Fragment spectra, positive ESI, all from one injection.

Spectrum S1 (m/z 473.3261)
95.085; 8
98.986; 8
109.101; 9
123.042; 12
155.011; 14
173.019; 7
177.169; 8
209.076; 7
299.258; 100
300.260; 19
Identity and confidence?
No confident formula. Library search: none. Elutes at 377 s.

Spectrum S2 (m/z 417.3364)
107.087; 25 (C8H11+)
121.102; 23 (C9H13+)
135.117; 25 (C10H15+)
147.118; 30 (C11H15+)
149.133; 32 (C11H17+)
201.164; 28 (C15H21+)
215.180; 32 (C16H23+)
243.212; 24 (C18H27+)
399.325; 100
400.325; 24
Best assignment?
Composition C27H45O3+; not identified further. (p = 1.00). Elutes at 416 s.

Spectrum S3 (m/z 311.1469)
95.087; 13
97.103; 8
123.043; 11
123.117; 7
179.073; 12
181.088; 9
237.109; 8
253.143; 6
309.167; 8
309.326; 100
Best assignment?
Best ion formula, uncertain: C14H24NaO6+. This spectrum alone may not be enough to confirm it. Much of the strong signal is not assigned to this ion. Elutes at 445 s.

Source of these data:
Source: Ceratotherium simum simum
Acquired on: maXis
Study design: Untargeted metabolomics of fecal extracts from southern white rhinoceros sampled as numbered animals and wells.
Material: feces
Extract: methanol
Method: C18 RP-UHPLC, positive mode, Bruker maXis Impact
Data set: SD Zoo - TheWilds - Maxis
MassIVE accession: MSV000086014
